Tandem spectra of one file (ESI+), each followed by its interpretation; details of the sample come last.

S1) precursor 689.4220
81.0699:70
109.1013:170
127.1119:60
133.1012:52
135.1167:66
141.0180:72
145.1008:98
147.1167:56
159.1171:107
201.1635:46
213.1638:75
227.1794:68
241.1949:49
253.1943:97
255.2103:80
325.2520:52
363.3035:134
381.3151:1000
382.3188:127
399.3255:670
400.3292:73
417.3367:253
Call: Formula candidates: C37H62NaO10+ (100% of fragment height). Low-mass fragments fit 159.1171 C12H15+, 147.1167 C11H15+, 145.1008 C11H13+, 135.1167 C10H15+, 133.1012 C10H13+, 127.1119 C8H15O+, 109.1013 C8H13+, 81.0699 C6H9+. Elutes at 279 s.

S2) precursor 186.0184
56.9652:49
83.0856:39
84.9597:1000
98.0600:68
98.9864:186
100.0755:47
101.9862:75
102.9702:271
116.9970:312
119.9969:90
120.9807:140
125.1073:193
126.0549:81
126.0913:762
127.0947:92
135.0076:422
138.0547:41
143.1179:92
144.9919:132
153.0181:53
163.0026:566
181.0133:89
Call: Not annotated. Elutes at 280 s.

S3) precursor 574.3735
61.0400:121
81.0698:125 C6H9+
85.0285:50 C4H5O2+
93.0695:47 C7H9+
95.0854:109 C7H11+
107.0854:60 C8H11+
109.1012:103 C8H13+
113.0232:55 C5H5O3+
121.1010:56 C9H13+
135.1166:105 C10H15+
136.1118:90 C9H14N+
141.0180:141 C6H5O4+
149.1327:55 C11H17+
161.1326:50 C12H17+
263.2362:48 C18H31O+
283.2378:56
300.2395:124
301.2448:167
398.3414:703 C27H44NO+
399.2987:53
399.3448:94
574.3749:1000 C33H52NO7+ precursor
Call: Best ion formula, uncertain: C33H52NO7+. Confidence 0.56. Elutes at 282 s.

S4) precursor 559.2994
61.0401:302
81.0700:69 C6H9+
95.0859:62 C7H11+
107.0857:48 C8H11+
109.1011:66 C8H13+
114.0662:68
135.0918:159 C8H11N2+
135.1163:49 C10H15+
141.0182:80 C6H5O4+
149.1327:89 C11H17+
159.1165:61 C12H15+
161.1323:222 C12H17+
269.2257:91 C20H29+
287.2350:163
305.2458:169 C20H33O2+
329.2457:58 C22H33O2+
347.2497:279 C24H31N2+
365.2592:1000 C24H33N2O+
366.2624:144
383.2236:58
383.2710:420 C24H35N2O2+
559.3010:70 C30H43N2O8+ precursor
Call: Best ion formula, uncertain: C30H43N2O8+. Confidence 0.68. Elutes at 282 s.

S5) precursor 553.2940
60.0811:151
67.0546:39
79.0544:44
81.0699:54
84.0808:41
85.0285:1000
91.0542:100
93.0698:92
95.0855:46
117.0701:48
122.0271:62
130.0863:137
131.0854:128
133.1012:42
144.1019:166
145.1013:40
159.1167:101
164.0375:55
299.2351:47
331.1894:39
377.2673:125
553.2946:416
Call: Formula candidates: C28H45N2O7S+ (96% of fragment height). Low-mass fragments fit 159.1167 C12H15+, 144.1019 C7H14NO2+, 131.0854 C10H11+, 130.0863 C6H12NO2+, 93.0698 C7H9+, 91.0542 C7H7+, 85.0285 C4H5O2+, 81.0699 C6H9+, 60.0811 C3H10N+. Often a marker: 85.0285 (the acylcarnitine marker); isomers are possible. Elutes at 283 s.

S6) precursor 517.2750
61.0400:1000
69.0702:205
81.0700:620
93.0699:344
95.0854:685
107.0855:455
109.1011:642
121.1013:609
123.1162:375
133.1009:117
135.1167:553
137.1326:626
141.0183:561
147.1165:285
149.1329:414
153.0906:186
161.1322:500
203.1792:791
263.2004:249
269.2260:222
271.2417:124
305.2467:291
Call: Formula candidates: C24H41N2O10+ (100% of fragment height). Low-mass fragments fit 161.1322 C12H17+, 149.1329 C11H17+, 147.1165 C11H15+, 137.1326 C10H17+, 135.1167 C10H15+, 133.1009 C10H13+, 123.1162 C9H15+, 121.1013 C9H13+, 109.1011 C8H13+, 107.0855 C8H11+, 95.0854 C7H11+, 93.0699 C7H9+, 81.0700 C6H9+, 69.0702 C5H9+. Elutes at 283 s.

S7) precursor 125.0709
60.9580:24
66.0342:11
79.0544:10
80.0496:41 C5H6N+ loss of CH3NO
81.0145:65
81.0331:17 C5H5O+ loss of CH4N2
82.0653:46 C5H8N+ loss of HNCO
83.0604:50 C4H7N2+ loss of C2H2O
84.0445:60 C4H6NO+ loss of C2H3N
84.0556:10
84.9598:196
90.0196:35
95.0604:17 C5H7N2+ loss of CH2O
96.0445:37 C5H6NO+ loss of CH3N
96.0681:206
97.0760:302 C5H9N2+ loss of CO
98.0599:20 C5H8NO+ loss of HCN
102.9701:55
107.0604:39 C6H7N2+ loss of H2O
108.0443:96 C6H6NO+ loss of NH3
120.9807:27
125.0709:1000 C6H9N2O+ precursor
Call: Likely formula C6H8N2O ([M+H]+, ion C6H9N2O+). Confidence 0.81. Elutes at 283 s.

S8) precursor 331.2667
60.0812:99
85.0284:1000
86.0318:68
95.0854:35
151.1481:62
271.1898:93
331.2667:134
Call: Composition C18H36NO4+; not identified further. Class: Fatty Acyls. The selected precursor is its M+1 isotope peak. Confidence 0.98. Elutes at 283 s.

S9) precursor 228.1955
67.0546:108 C5H7+
69.0702:122 C5H9+
70.0654:366 C4H8N+
81.0698:203 C6H9+
83.0856:164 C6H11+
84.9598:138
93.0699:94 C7H9+
95.0855:422 C7H11+
97.1011:110 C7H13+
107.0854:76 C8H11+
109.1011:210 C8H13+
114.0662:1000
115.0696:78
121.1009:84 C9H13+
132.0656:119
133.1010:91 C10H13+ loss of C3H13NO2
135.1165:93 C10H15+ loss of C3H11NO2
144.9919:120
147.1167:83 C11H15+ loss of C2H11NO2
158.9879:109
163.0025:337
175.1481:177 C13H19+ loss of 2 H2O + NH3
Call: Composition C13H26NO2+; not identified further. Confidence 0.93. Elutes at 284 s.

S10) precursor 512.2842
67.0545:84 C5H7+
76.0395:1000
81.0699:180 C6H9+
85.0647:178 C5H9O+
95.0854:199 C7H11+
107.0852:157 C8H11+
109.1010:143 C8H13+
121.1011:341 C9H13+
133.1011:222 C10H13+
135.1169:82 C10H15+
145.1012:83 C11H13+
147.1166:180 C11H15+
149.1324:138 C11H17+
159.1167:155 C12H15+
161.1323:198 C12H17+
255.2096:251 C19H27+
273.2206:176 C19H29O+
301.2155:266 C20H29O2+
319.2261:944 C20H31O3+
321.2575:216 C24H33+
337.2354:148 C20H33O4+
339.2697:141 C24H35O+
Call: Best ion formula, uncertain: C26H42NO9+. A better scan would help confirm this. Confidence 0.89. Elutes at 286 s.

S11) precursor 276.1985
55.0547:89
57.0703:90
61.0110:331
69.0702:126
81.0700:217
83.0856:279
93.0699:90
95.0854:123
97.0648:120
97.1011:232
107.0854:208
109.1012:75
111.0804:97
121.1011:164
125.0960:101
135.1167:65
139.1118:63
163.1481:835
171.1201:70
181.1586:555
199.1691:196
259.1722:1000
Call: Formula candidates: C14H30NO2S+ (100% of fragment height). If right, neutral C14H29NO2S, [M+H]+. Assuming C14H30NO2S+: assigned ions: 259.1722 C14H27O2S+, 199.1691 C12H23O2+, 181.1586 C12H21O+, 171.1201 C10H19S+, 163.1481 C12H19+, 139.1118 C9H15O+, 135.1167 C10H15+, 125.0960 C8H13O+, 121.1011 C9H13+, 111.0804 C7H11O+, 109.1012 C8H13+, 107.0854 C8H11+, 97.1011 C7H13+, 97.0648 C6H9O+, 95.0854 C7H11+, 93.0699 C7H9+, 83.0856 C6H11+, 81.0700 C6H9+, 69.0702 C5H9+, 61.0110 C2H5S+, 57.0703 C4H9+, 55.0547 C4H7+. Losses from the precursor: NH3 to 259.1722. Elutes at 286 s.

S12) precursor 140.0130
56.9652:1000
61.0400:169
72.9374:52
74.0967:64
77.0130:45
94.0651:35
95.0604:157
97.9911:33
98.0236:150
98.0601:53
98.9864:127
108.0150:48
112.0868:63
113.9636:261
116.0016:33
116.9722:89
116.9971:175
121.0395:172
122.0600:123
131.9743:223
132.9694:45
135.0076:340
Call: No annotation. Elutes at 286 s.

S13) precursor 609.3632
81.0699:145 C6H9+
95.0855:118 C7H11+
97.0647:457 C6H9O+
107.0856:89 C8H11+
109.0647:79 C7H9O+
109.1012:185 C8H13+
119.0855:86 C9H11+
141.0181:571 C6H5O4+
145.1013:73 C11H13+
147.1166:77 C11H15+
149.0957:90 C10H13O+
159.1170:98 C12H15+
177.1271:259 C12H17O+
253.1944:72 C19H25+
269.1895:75 C19H25O+
379.2995:255 C27H39O+
397.3097:622 C27H41O2+
398.3137:97
415.3207:1000 C27H43O3+
416.3216:127
433.3310:479 C27H45O4+
434.3340:89
Call: Likely formula C33H52O10 ([M+H]+, ion C33H53O10+). Confidence 0.89. Elutes at 287 s.

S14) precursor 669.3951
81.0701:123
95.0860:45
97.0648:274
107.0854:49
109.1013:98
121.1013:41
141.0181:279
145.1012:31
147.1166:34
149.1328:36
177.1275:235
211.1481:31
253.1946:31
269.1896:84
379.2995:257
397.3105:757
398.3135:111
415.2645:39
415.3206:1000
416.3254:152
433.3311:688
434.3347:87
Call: Formula candidates: C34H57N2O11+ (100% of fragment height). Low-mass fragments fit 109.1013 C8H13+, 97.0648 C6H9O+, 81.0701 C6H9+. Elutes at 287 s.

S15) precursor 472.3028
67.0546:52 C5H7+
81.0700:114 C6H9+
93.0697:59 C7H9+
95.0853:65 C7H11+
107.0853:47 C8H11+
114.0660:129
121.1011:61 C9H13+
123.1169:48 C9H15+
125.0959:53 C8H13O+
139.1117:50 C9H15O+
141.0184:49 C6H5O4+
147.1166:49 C11H15+
151.0615:54
161.1322:62 C12H17+
162.1120:54 C7H16NO3+
191.1053:102
243.2114:216 C18H27+
261.2205:110 C18H29O+
279.2310:61 C18H31O2+
301.1195:55
454.2935:287 C26H41NNaO4+ loss of H2O
472.3052:1000 C26H43NNaO5+ precursor
Call: Likely formula C26H43NO5 ([M+Na]+, ion C26H43NNaO5+). A better scan would help confirm this. Confidence 0.89. Elutes at 287 s.

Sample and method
Species: Homo sapiens
Instrument: Q Exactive
Preparation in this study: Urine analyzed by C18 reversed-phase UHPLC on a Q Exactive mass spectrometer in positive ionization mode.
Material: urine
Clinical group: healthy
Method: C18 RP-UHPLC positive mode, Q Exactive
Dataset: SEED Grants - - Urine
